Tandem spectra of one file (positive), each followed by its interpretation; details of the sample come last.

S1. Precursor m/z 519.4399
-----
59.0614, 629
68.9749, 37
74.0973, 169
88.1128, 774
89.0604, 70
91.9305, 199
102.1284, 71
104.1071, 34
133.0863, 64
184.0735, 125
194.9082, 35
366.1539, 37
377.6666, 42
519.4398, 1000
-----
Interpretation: The ion is C31H60NaO4+. Another ion of the same compound would help confirm this. Much of the strong signal is not assigned to this ion. Observed at 477 s.

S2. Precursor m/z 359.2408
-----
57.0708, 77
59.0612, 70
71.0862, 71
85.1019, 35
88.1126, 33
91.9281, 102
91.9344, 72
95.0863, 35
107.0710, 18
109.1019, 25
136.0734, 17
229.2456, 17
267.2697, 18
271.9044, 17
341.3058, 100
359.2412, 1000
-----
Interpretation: The ion is C17H36NaO6+. Another ion of the same compound would help confirm this. Observed at 480 s.

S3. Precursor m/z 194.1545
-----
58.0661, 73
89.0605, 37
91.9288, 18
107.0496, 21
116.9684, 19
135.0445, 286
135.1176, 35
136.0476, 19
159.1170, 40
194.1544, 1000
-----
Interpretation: C12H20NO+; most likely C12H19NO as [M+H]+. No structure assigned. Observed at 481 s.

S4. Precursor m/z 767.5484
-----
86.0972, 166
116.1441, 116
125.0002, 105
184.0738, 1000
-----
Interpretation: Low-mass fragments fit 116.1441 C7H18N+, 86.0972 C5H12N+. Formula: undetermined. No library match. Observed at 486 s.

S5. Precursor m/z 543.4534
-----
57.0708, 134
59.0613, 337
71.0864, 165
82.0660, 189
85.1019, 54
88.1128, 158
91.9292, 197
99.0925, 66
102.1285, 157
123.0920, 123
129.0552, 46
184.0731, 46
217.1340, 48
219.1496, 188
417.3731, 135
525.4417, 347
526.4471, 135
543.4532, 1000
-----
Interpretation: Low-mass fragments fit 123.0920 C7H11N2+, 102.1285 C6H16N+, 99.0925 C5H11N2+, 88.1128 C5H14N+, 85.1019 C6H13+, 82.0660 C5H8N+, 71.0864 C5H11+, 59.0613 C2H7N2+, 57.0708 C4H9+. Formula: undetermined. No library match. Observed at 486 s.

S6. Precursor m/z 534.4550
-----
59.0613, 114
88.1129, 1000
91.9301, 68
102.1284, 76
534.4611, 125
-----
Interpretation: Low-mass fragments fit 102.1284 C6H16N+, 88.1129 C5H14N+, 59.0613 C2H7N2+. Formula: undetermined. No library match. Observed at 488 s.

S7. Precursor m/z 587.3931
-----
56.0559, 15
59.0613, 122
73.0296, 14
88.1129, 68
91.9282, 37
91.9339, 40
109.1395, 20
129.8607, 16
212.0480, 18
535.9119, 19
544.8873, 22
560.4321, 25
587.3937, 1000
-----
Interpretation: Ion formula probably C33H56NaO7+. Another ion of the same compound would help confirm this. Observed at 489 s.

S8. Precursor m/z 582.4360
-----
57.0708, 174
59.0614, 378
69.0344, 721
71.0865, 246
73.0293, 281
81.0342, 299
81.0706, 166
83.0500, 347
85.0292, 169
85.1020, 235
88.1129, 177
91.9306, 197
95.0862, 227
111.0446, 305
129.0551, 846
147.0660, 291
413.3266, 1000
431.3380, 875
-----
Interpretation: Ion formula probably C33H60NO7+. Estimated probability 0.50. Observed at 489 s.
Peaks:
  57.0708 C4H9+
  69.0344 C4H5O+
  71.0865 C5H11+
  73.0293 C3H5O2+
  81.0342 C5H5O+
  81.0706 C6H9+
  83.0500 C5H7O+
  85.0292 C4H5O2+
  85.1020 C6H13+
  95.0862 C7H11+
  111.0446 C6H7O2+
  129.0551 C6H9O3+
  147.0660 C6H11O4+
  413.3266 C24H45O5+ (loss of C9H15NO2)
  431.3380 C24H47O6+ (loss of C9H13NO)

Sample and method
Sample origin: Homo sapiens
MS platform: Q-Exactive
Study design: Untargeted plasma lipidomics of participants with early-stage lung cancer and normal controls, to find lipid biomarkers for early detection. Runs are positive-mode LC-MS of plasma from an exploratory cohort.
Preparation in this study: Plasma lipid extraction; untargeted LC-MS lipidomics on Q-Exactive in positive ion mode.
Method: positive mode LC-MS, Q-Exactive
Clinical group: early-stage lung cancer
Material: plasma
Data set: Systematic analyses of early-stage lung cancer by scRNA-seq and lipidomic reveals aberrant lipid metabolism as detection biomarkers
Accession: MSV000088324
